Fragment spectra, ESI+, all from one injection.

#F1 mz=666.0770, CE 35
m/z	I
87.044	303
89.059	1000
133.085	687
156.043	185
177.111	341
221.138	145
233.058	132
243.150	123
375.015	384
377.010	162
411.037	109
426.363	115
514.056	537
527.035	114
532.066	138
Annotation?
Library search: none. Candidate ion formulas, none certain: C21H34BrNO16P+ (96% of fragment height). The spectrum may be mixed. Retention time: 91 s.

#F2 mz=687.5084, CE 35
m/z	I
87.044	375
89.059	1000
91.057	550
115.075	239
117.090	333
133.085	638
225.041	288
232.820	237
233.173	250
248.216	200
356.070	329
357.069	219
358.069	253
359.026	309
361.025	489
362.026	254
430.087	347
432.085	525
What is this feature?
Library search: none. Formula: undetermined. The spectrum may be mixed. Retention time: 99 s.

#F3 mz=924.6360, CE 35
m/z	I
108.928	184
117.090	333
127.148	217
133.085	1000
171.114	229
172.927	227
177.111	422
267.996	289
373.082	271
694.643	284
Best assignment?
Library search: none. Formula: undetermined. Retention time: 120 s.

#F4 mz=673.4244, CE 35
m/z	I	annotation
87.044	199	C4H7O2+
89.059	1000	C4H9O2+
97.101	114	C7H13+
105.069	105	C8H9+
133.085	582	C6H13O3+
177.111	281	C8H17O4+
221.137	111	C10H21O5+
233.225	96	C17H29+
241.215	107	C15H29O2+
294.916	94
330.209	167
344.225	97
344.790	96
357.147	117
Annotation?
Tentative composition C34H61N2O11+. Another ion of the same compound would help confirm this. Confidence 0.87. Retention time: 113 s.

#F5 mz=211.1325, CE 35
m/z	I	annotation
71.049	337	C4H7O+ (C8H12O2 lost)
95.049	315	C6H7O+ (C6H12O2 lost)
98.984	533
99.044	1000	C5H7O2+ (C7H12O lost)
103.007	192
109.064	217	C7H9O+ (C5H10O2 lost)
What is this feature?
Tentative composition C12H19O3+. Confidence 0.85. Retention time: 121 s.
Structure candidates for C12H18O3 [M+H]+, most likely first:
- Prolipyrone A, CCCCC(C)c1cc(O)c(C)c(=O)o1 (0.20)
- Violapyrone J, CCC(C)CCc1cc(O)c(C)c(=O)o1 (0.12)
- (4-oxo-5-pentylcyclopent-2-en-1-yl) acetate, CCCCCC1C(=O)C=CC1OC(C)=O (0.07)
- none of these (0.61)

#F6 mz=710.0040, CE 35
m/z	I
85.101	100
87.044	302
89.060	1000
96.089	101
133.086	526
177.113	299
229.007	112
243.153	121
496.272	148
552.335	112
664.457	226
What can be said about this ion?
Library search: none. Formula: undetermined. Retention time: 123 s.

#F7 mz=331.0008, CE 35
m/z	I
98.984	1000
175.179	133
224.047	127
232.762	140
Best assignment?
Reads as inorganic or metal-containing ion. Confidence 0.65. Retention time: 94 s.

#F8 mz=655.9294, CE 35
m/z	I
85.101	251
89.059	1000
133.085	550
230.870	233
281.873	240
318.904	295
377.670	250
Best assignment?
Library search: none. Formula: undetermined. Retention time: 122 s.

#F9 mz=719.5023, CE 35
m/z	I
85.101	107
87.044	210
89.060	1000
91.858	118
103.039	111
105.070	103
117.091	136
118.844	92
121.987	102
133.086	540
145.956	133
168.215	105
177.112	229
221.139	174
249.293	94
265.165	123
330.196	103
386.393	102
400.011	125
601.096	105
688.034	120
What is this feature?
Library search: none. Formula: undetermined. Retention time: 119 s.

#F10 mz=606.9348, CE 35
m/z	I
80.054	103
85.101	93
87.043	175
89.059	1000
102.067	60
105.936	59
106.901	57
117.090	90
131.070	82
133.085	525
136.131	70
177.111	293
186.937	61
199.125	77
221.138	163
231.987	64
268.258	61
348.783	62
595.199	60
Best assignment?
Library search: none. Formula: undetermined. The spectrum may be mixed. Retention time: 118 s.

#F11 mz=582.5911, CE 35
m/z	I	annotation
89.059	269
95.118	81
96.024	89
123.079	71	C8H11O+
133.085	139
166.138	70
198.244	76
281.294	202	C18H37N2+
282.278	1000	C18H36NO+
299.304	115	C18H39N2O+
426.259	79
537.533	479	C34H69N2O2+ (C2H7N lost)
Identity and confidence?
Tentative composition C36H76N3O2+. Confidence 0.58. The spectrum may be mixed. Retention time: 86 s.
Structure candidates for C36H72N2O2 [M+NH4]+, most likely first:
- N-[2-(hexadecanoylamino)ethyl]octadecanamide, CCCCCCCCCCCCCCCCCC(=O)NCCNC(=O)CCCCCCCCCCCCCCC (0.16)
- none of these (0.84)

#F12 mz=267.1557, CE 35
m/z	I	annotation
55.892	77
57.033	77	C3H5O+
98.984	1000
106.940	72
111.895	73
117.106	91
190.978	70
193.169	96
221.164	426
267.156	560	C13H24NaO4+ precursor
Annotation?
Tentative composition C13H24NaO4+. Confidence 0.65. Retention time: 123 s.
Structure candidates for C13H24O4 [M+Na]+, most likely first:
- 1,4-Nonanediol diacetate, CCCCCC(CCCOC(C)=O)OC(C)=O (0.18)
- none of these (0.82)

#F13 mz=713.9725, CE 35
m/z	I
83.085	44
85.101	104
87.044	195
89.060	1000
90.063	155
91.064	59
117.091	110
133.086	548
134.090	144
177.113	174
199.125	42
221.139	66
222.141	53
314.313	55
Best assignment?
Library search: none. Formula: undetermined. Retention time: 123 s.

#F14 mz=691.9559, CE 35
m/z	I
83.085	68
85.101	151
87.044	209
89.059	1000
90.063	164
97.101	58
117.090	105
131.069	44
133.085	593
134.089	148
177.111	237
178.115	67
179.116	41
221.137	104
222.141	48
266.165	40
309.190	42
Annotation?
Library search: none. Formula: undetermined. Retention time: 122 s.

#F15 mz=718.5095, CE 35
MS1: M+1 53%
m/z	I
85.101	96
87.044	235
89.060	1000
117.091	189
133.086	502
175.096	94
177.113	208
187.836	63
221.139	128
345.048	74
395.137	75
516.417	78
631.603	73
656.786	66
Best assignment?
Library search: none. Formula: undetermined. Retention time: 124 s.

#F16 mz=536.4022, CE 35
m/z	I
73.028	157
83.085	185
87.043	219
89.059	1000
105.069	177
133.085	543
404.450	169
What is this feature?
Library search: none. Formula: undetermined. The spectrum may be mixed. Retention time: 44 s.

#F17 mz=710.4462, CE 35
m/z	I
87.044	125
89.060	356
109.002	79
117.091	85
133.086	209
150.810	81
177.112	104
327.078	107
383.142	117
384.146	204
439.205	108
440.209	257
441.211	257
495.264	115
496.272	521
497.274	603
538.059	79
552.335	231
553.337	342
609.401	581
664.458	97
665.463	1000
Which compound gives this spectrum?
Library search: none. Formula: undetermined. The spectrum may be mixed. Retention time: 94 s.

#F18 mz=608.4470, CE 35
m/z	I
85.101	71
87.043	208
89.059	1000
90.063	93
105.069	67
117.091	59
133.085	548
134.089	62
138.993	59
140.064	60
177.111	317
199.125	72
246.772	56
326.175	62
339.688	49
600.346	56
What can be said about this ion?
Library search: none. Formula: undetermined. Retention time: 120 s.

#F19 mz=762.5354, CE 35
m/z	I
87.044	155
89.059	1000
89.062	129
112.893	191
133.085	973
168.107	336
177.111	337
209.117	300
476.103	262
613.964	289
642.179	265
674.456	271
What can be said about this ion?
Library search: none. Formula: undetermined. Retention time: 125 s.

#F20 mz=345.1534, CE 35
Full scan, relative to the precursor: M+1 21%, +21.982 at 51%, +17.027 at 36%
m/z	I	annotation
69.033	1000	C4H5O+
155.069	52	C8H11O3+ (C8H14O5 lost)
Best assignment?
Tentative composition C16H25O8+. Confidence 0.81. Retention time: 110 s.

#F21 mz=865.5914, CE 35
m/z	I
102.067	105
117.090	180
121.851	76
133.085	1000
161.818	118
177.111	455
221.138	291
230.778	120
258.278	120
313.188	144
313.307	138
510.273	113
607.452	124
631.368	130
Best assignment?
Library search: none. Formula: undetermined. Retention time: 119 s.

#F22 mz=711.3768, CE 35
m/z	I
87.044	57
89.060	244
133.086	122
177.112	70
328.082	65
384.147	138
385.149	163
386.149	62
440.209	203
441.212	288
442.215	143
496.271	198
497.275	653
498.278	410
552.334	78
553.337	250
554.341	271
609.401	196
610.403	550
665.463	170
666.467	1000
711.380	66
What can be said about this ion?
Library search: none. Formula: undetermined. Retention time: 98 s.

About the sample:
Organism: Homo sapiens
MS platform: Obitrap ID-X Tribrid
Sample: material: tibial bone; method: HILIC, positive ESI, metabolomics; time: 834 days post-mortem; clinical group: deceased body donor; decomposition stage: Skeletonised
Dataset: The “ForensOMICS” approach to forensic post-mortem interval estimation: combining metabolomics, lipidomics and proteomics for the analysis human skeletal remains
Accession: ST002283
